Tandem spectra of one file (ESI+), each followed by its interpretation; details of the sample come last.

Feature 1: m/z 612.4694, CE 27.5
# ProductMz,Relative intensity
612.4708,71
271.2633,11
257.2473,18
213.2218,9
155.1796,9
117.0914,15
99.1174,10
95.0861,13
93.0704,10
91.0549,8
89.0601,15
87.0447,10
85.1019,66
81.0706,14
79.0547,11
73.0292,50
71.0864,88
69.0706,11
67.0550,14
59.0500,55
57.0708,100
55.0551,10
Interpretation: By mass alone: 155.1796 C11H23+, 117.0914 C6H13O2+, 99.1174 C7H15+, 95.0861 C7H11+, 93.0704 C7H9+, 91.0549 C7H7+, 89.0601 C4H9O2+, 87.0447 C4H7O2+, 85.1019 C6H13+, 81.0706 C6H9+, 79.0547 C6H7+, 69.0706 C5H9+. Often a marker: 89.0601 (polyethylene glycol unit); isomers are possible.

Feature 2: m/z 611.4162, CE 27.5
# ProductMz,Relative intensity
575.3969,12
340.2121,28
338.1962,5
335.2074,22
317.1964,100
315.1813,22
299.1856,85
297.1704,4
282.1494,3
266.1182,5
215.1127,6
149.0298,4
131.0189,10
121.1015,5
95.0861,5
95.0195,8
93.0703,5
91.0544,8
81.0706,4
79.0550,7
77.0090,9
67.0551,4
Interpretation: Mass differences fit 2 H2O to 575.3969. By mass alone: 93.0703 C7H9+, 91.0544 C7H7+, 79.0550 C6H7+.

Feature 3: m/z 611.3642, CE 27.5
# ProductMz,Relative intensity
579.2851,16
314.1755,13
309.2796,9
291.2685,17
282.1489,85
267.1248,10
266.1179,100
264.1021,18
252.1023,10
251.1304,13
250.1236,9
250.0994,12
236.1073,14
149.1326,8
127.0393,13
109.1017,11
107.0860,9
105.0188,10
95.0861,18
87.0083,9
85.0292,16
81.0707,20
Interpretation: By mass alone: 149.1326 C11H17+, 127.0393 C6H7O3+, 109.1017 C8H13+, 107.0860 C8H11+, 105.0188 C3H5O4+, 95.0861 C7H11+, 87.0083 C3H3O3+.

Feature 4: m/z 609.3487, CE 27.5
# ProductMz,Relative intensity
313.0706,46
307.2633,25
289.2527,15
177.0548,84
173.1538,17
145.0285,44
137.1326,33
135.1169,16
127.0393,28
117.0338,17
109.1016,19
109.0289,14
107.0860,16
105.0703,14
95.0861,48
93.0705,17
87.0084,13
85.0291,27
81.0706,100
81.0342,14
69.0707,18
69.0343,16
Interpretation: Best ion formula, uncertain: C29H53O13+.
Peak assignments: 69.0343 C4H5O+ | 69.0707 C5H9+ | 81.0342 C5H5O+ | 81.0706 C6H9+ | 85.0291 C4H5O2+ | 87.0084 C3H3O3+ | 93.0705 C7H9+ | 95.0861 C7H11+ | 105.0703 C8H9+ | 107.0860 C8H11+ | 109.0289 C6H5O2+ | 109.1016 C8H13+ | 117.0338 C8H5O+ | 127.0393 C6H7O3+ | 135.1169 C10H15+ | 137.1326 C10H17+ | 145.0285 C9H5O2+ | 173.1538 C10H21O2+ | 177.0548 C10H9O3+ | 289.2527 C20H33O+ | 307.2633 C20H35O2+ | 313.0706 C17H13O6+

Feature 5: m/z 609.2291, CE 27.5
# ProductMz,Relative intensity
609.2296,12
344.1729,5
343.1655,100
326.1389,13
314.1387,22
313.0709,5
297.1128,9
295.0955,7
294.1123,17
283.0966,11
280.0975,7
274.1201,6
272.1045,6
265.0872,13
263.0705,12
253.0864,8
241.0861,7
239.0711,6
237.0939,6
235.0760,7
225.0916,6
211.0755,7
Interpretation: Candidate ion formulas, none certain: C28H37N2O13+ 0.26.

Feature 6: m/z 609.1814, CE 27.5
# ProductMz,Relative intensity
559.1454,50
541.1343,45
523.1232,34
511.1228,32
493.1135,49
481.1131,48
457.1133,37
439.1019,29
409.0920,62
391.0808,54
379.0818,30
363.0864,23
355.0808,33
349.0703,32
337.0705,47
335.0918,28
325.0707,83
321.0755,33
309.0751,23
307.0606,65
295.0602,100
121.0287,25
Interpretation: Tentatively COc1c(C2OC(CO)C(O)C(O)C2O)c(O)c2c(=O)cc(-c3ccc(O)cc3)oc2c1C1OC(CO)C(O)C(O)C1O or a related isomer (C28H32O15, [M+H]+).
Peak assignments: 121.0287 C7H5O2+ | 295.0602 C17H11O5+ | 307.0606 C18H11O5+ | 309.0751 C18H13O5+ | 321.0755 C19H13O5+ | 325.0707 C18H13O6+ | 335.0918 C20H15O5+ | 337.0705 C19H13O6+ | 355.0808 C19H15O7+ | 457.1133 C23H21O10+ | 481.1131 C25H21O10+ | 493.1135 C26H21O10+ | 511.1228 C26H23O11+ (loss of C2H10O4) | 523.1232 C27H23O11+ (loss of CH10O4) | 541.1343 C27H25O12+ (loss of CH8O3) | 559.1454 C27H27O13+ (loss of CH6O2)

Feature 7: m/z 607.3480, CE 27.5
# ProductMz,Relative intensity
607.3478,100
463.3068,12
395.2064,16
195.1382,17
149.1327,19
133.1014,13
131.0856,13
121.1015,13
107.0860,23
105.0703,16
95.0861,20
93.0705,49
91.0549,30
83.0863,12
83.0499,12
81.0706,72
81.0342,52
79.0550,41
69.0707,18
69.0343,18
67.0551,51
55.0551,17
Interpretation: Best ion formula, uncertain: C33H51O10+.
Peak assignments: 55.0551 C4H7+ | 67.0551 C5H7+ | 69.0343 C4H5O+ | 69.0707 C5H9+ | 79.0550 C6H7+ | 81.0342 C5H5O+ | 81.0706 C6H9+ | 83.0499 C5H7O+ | 83.0863 C6H11+ | 91.0549 C7H7+ | 93.0705 C7H9+ | 95.0861 C7H11+ | 105.0703 C8H9+ | 107.0860 C8H11+ | 121.1015 C9H13+ | 131.0856 C10H11+ | 133.1014 C10H13+ | 149.1327 C11H17+ | 195.1382 C12H19O2+ | 395.2064 C21H31O7+ | 463.3068 C27H43O6+ | 607.3478 precursor

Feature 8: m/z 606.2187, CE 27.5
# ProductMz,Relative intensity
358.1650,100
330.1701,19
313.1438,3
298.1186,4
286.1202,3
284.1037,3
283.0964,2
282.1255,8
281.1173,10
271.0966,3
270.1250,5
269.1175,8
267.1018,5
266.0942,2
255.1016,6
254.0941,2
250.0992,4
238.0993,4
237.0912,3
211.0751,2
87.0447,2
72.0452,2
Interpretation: Best ion formula, uncertain: C29H36NO13+.
Peak assignments: 255.1016 C16H15O3+ | 267.1018 C17H15O3+ | 269.1175 C17H17O3+ | 281.1173 C18H17O3+ | 330.1701 C19H24NO4+ | 358.1650 C20H24NO5+

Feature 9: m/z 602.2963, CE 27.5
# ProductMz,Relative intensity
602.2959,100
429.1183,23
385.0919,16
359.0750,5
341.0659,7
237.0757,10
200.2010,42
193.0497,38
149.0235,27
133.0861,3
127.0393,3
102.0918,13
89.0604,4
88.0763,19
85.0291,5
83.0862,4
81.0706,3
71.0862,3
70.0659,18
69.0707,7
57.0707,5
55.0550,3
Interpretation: Candidate ion formulas, none certain: C32H44NO10+ 0.83. Under C32H44NO10+: fragment formulas: 429.1183 C22H21O9+, 385.0919 C20H17O8+, 341.0659 C18H13O7+, 237.0757 C12H13O5+, 200.2010 C12H26NO+, 193.0497 C10H9O4+, 149.0235 C8H5O3+, 133.0861 C6H13O3+, 127.0393 C6H7O3+, 102.0918 C5H12NO+, 89.0604 C4H9O2+, 88.0763 C4H10NO+, 85.0291 C4H5O2+, 83.0862 C6H11+, 81.0706 C6H9+, 71.0862 C5H11+, 70.0659 C4H8N+, 69.0707 C5H9+, 57.0707 C4H9+, 55.0550 C4H7+.

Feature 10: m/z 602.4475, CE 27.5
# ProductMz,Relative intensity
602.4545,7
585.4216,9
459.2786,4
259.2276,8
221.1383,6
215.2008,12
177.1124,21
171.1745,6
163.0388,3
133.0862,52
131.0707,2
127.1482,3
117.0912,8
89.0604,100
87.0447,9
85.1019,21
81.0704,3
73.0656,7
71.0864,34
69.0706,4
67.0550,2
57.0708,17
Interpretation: [M+NH4]+ of C29H60O11; best candidate, uncertain: CCCCCCCCCOCCOCCOCCOCCOCCOCCOCCOCCOCCOCCO. Class: Organooxygen compounds.
Candidates for C29H60O11 [M+NH4]+, with the chance of each: 0.60 CCCCCCCCCOCCOCCOCCOCCOCCOCCOCCOCCOCCOCCO | 0.40 not listed
Peak assignments: 57.0708 C4H9+ | 71.0864 C5H11+ | 73.0656 C4H9O+ | 85.1019 C6H13+ | 87.0447 C4H7O2+ | 89.0604 C4H9O2+ | 117.0912 C6H13O2+ | 133.0862 C6H13O3+ | 171.1745 C11H23O+ | 177.1124 C8H17O4+ | 215.2008 C13H27O2+ | 221.1383 C10H21O5+ | 259.2276 C15H31O3+ | 585.4216 C29H61O11+ (loss of NH3) | 602.4545 precursor

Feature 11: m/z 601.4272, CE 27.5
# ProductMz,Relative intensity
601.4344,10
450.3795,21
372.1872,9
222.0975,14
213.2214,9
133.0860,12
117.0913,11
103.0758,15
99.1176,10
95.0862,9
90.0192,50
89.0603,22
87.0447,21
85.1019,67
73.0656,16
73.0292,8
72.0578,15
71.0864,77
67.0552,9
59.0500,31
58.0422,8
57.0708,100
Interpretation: By mass alone: 133.0860 C6H13O3+, 117.0913 C6H13O2+, 103.0758 C5H11O2+, 99.1176 C7H15+, 95.0862 C7H11+, 89.0603 C4H9O2+, 87.0447 C4H7O2+, 85.1019 C6H13+. Often a marker: 89.0603 (polyethylene glycol unit); isomers are possible.

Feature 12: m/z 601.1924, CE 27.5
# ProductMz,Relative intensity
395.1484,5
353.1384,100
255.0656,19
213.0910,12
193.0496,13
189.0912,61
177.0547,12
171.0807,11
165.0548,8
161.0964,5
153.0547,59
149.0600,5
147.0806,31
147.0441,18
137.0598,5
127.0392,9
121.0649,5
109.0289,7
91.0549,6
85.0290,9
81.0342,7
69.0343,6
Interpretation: Ion C30H33O13+, likely [M+H]+ of C30H32O13; structure open.
Peak assignments: 69.0343 C4H5O+ | 81.0342 C5H5O+ | 85.0290 C4H5O2+ | 91.0549 C7H7+ | 109.0289 C6H5O2+ | 121.0649 C8H9O+ | 127.0392 C6H7O3+ | 137.0598 C8H9O2+ | 147.0441 C9H7O2+ | 147.0806 C10H11O+ | 149.0600 C9H9O2+ | 153.0547 C8H9O3+ | 161.0964 C11H13O+ | 165.0548 C9H9O3+ | 171.0807 C12H11O+ | 177.0547 C10H9O3+ | 189.0912 C12H13O2+ | 193.0496 C10H9O4+ | 213.0910 C14H13O2+ | 255.0656 C15H11O4+ | 353.1384 C21H21O5+ | 395.1484 C23H23O6+

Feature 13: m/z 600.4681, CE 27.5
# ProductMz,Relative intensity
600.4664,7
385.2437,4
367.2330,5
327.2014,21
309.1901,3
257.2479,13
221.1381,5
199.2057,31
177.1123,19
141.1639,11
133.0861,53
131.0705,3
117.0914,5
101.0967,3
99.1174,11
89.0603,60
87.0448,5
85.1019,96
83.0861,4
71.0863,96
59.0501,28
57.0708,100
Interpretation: Tentatively CCCCCCCCCCOCC(C)OCC(C)OCCOCCOCCOCCOCCOCCOCCO or a related isomer (C30H62O10, [M+NH4]+). Class: Organooxygen compounds.
Candidates for C30H62O10 [M+NH4]+, with the chance of each: 0.66 CCCCCCCCCCOCC(C)OCC(C)OCCOCCOCCOCCOCCOCCOCCO | 0.07 Polidocanol, CCCCCCCCCCCCOCCOCCOCCOCCOCCOCCOCCOCCOCCO | 0.27 not listed
Peak assignments: 57.0708 C4H9+ | 59.0501 C3H7O+ | 71.0863 C5H11+ | 85.1019 C6H13+ | 87.0448 C4H7O2+ | 89.0603 C4H9O2+ | 99.1174 C7H15+ | 117.0914 C6H13O2+ | 133.0861 C6H13O3+ | 141.1639 C10H21+ | 177.1123 C8H17O4+ | 199.2057 C13H27O+ | 221.1381 C10H21O5+ | 257.2479 C16H33O2+ | 327.2014 C14H31O8+ | 385.2437 C17H37O9+ | 600.4664 precursor

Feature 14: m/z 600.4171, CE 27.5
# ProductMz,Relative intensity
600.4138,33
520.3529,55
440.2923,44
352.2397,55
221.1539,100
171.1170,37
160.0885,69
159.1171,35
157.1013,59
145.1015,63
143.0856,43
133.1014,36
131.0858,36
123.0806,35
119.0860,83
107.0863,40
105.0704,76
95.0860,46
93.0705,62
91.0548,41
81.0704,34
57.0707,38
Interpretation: By mass alone: 171.1170 C13H15+, 159.1171 C12H15+, 157.1013 C12H13+, 145.1015 C11H13+, 143.0856 C11H11+, 133.1014 C10H13+, 131.0858 C10H11+, 123.0806 C8H11O+, 119.0860 C9H11+, 107.0863 C8H11+, 105.0704 C8H9+, 95.0860 C7H11+, 93.0705 C7H9+, 91.0548 C7H7+, 81.0704 C6H9+. Often a marker: 91.0548 (benzyl or tropylium); isomers are possible.

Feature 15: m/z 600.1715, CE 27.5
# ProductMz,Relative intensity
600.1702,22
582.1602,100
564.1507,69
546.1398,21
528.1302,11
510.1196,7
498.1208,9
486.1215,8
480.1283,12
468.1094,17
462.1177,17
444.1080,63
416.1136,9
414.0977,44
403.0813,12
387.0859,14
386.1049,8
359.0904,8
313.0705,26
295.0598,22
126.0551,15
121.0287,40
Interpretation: Best ion formula, uncertain: C29H30NO13+.
Peak assignments: 121.0287 C7H5O2+ | 126.0551 C6H8NO2+ | 295.0598 C17H11O5+ | 313.0705 C17H13O6+ | 359.0904 C22H15O5+ | 387.0859 C23H15O6+ | 403.0813 C23H15O7+ | 416.1136 C24H18NO6+ | 462.1177 C25H20NO8+ | 468.1094 C27H18NO7+ | 480.1283 C25H22NO9+ | 498.1208 C28H20NO8+ | 510.1196 C29H20NO8+ (loss of H10O5) | 528.1302 C29H22NO9+ (loss of H8O4) | 546.1398 C29H24NO10+ (loss of 3 H2O) | 564.1507 C29H26NO11+ (loss of 2 H2O) | 582.1602 C29H28NO12+ (loss of H2O) | 600.1702 precursor

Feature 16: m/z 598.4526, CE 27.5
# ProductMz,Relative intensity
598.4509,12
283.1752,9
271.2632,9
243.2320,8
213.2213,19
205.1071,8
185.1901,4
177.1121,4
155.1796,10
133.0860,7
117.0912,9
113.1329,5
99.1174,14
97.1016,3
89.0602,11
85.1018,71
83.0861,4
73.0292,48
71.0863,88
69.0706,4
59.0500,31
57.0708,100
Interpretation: Ion C30H64NO10+, likely [M+NH4]+ of C30H60O10; structure open.
Peak assignments: 57.0708 C4H9+ | 59.0500 C3H7O+ | 71.0863 C5H11+ | 73.0292 C3H5O2+ | 83.0861 C6H11+ | 85.1018 C6H13+ | 89.0602 C4H9O2+ | 99.1174 C7H15+ | 113.1329 C8H17+ | 117.0912 C6H13O2+ | 133.0860 C6H13O3+ | 155.1796 C11H23+ | 177.1121 C8H17O4+ | 205.1071 C9H17O5+ | 213.2213 C14H29O+ | 243.2320 C15H31O2+ | 271.2632 C17H35O2+ | 283.1752 C12H27O7+ | 598.4509 precursor

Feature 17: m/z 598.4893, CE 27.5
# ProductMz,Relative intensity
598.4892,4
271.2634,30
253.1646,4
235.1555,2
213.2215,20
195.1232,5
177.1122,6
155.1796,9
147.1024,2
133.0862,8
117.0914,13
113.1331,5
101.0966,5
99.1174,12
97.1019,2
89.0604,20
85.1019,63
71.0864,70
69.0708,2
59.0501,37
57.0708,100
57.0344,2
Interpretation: Tentatively CCCCCCCCCCCCCCCOCCOCCOCCOCCOCCOCCOCCOCCO or a related isomer (C31H64O9, [M+NH4]+).
Candidates for C31H64O9 [M+NH4]+, with the chance of each: 0.20 CCCCCCCCCCCCOCC(C)OCC(C)OCC(C)OCCOCCOCCOCCOCCO | 0.12 CCCCCCCCCCCCCCCOCCOCCOCCOCCOCCOCCOCCOCCO | 0.06 CCCCCCCCCCCCCOCC(C)OCC(C)OCCOCCOCCOCCOCCOCCO | 0.62 not listed
Peak assignments: 57.0708 C4H9+ | 59.0501 C3H7O+ | 71.0864 C5H11+ | 85.1019 C6H13+ | 99.1174 C7H15+ | 101.0966 C6H13O+ | 113.1331 C8H17+ | 117.0914 C6H13O2+ | 155.1796 C11H23+ | 195.1232 C8H19O5+ | 213.2215 C14H29O+ | 253.1646 C11H25O6+ | 271.2634 C17H35O2+ | 598.4892 precursor

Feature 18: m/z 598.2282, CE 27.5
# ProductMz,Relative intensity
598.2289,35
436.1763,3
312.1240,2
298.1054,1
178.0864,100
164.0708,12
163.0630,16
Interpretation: Best ion formula, uncertain: C31H36NO11+.
Peak assignments: 163.0630 C9H9NO2+• | 164.0708 C9H10NO2+ | 178.0864 C10H12NO2+ | 598.2289 precursor

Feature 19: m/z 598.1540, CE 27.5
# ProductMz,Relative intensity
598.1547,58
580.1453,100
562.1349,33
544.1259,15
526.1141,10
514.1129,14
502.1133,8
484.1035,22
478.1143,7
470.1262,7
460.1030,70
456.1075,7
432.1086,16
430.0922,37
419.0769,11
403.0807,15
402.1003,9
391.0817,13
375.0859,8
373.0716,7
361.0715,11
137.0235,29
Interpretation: Mass differences fit H2O to 580.1453, 2 H2O to 562.1349. Candidate ion formulas, none certain: C29H28NO13+ 0.65. Under C29H28NO13+: assigned ions: 580.1453 C29H26NO12+, 562.1349 C29H24NO11+, 544.1259 C29H22NO10+, 526.1141 C29H20NO9+, 514.1129 C28H20NO9+, 502.1133 C27H20NO9+, 484.1035 C27H18NO8+, 478.1143 C25H20NO9+, 460.1030 C25H18NO8+, 456.1075 C26H18NO7+, 432.1086 C24H18NO7+, 430.0922 C24H16NO7+, 419.0769 C23H15O8+, 403.0807 C23H15O7+, 391.0817 C22H15O7+, 375.0859 C22H15O6+, 373.0716 C22H13O6+, 361.0715 C21H13O6+, 137.0235 C7H5O3+.

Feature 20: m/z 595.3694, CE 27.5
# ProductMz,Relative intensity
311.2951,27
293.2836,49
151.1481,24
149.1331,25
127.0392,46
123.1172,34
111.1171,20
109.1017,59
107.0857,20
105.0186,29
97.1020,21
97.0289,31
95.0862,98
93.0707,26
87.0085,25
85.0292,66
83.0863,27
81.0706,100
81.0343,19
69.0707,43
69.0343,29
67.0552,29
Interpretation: Ion C29H55O12+, likely [M+H]+ of C29H54O12; structure open.
Peak assignments: 67.0552 C5H7+ | 69.0343 C4H5O+ | 69.0707 C5H9+ | 81.0343 C5H5O+ | 81.0706 C6H9+ | 83.0863 C6H11+ | 85.0292 C4H5O2+ | 87.0085 C3H3O3+ | 93.0707 C7H9+ | 95.0862 C7H11+ | 97.0289 C5H5O2+ | 97.1020 C7H13+ | 105.0186 C3H5O4+ | 107.0857 C8H11+ | 109.1017 C8H13+ | 111.1171 C8H15+ | 123.1172 C9H15+ | 127.0392 C6H7O3+ | 149.1331 C11H17+ | 151.1481 C11H19+ | 293.2836 C20H37O+ | 311.2951 C20H39O2+

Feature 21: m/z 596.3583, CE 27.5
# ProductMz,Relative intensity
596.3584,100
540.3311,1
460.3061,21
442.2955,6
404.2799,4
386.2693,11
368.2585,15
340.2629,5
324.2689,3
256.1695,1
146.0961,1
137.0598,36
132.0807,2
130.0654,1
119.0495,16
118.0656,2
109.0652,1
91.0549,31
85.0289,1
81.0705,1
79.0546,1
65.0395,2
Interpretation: Best ion formula, uncertain: C35H50NO7+.
Peak assignments: 65.0395 C5H5+ | 91.0549 C7H7+ | 118.0656 C8H8N+ | 119.0495 C8H7O+ | 132.0807 C9H10N+ | 137.0598 C8H9O2+ | 146.0961 C10H12N+ | 324.2689 C23H34N+ | 340.2629 C23H34NO+ | 368.2585 C24H34NO2+ | 386.2693 C24H36NO3+ | 404.2799 C24H38NO4+ | 442.2955 C27H40NO4+ | 460.3061 C27H42NO5+ | 596.3584 precursor

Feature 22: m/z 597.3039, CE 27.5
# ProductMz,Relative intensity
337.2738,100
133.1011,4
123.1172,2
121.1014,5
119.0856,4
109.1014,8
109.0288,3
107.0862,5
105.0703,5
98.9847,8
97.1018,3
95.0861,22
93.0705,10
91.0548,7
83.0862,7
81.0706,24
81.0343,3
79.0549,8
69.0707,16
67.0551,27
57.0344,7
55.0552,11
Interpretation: Tentatively the lipid LPI 18:2 (C27H49O12P, [M+H]+).
Peak assignments: 55.0552 C4H7+ | 57.0344 C3H5O+ | 67.0551 C5H7+ | 69.0707 C5H9+ | 79.0549 C6H7+ | 81.0706 C6H9+ | 83.0862 C6H11+ | 91.0548 C7H7+ | 93.0705 C7H9+ | 95.0861 C7H11+ | 98.9847 H4O4P+ | 105.0703 C8H9+ | 107.0862 C8H11+ | 109.1014 C8H13+ | 119.0856 C9H11+ | 121.1014 C9H13+ | 337.2738 C21H37O3+

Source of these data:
Source given for the study: Erythrina variegata
MS platform: Q Exactive
Data set: Reference metabolome of Erythrina variegata, several tissues, redundant spectra removed
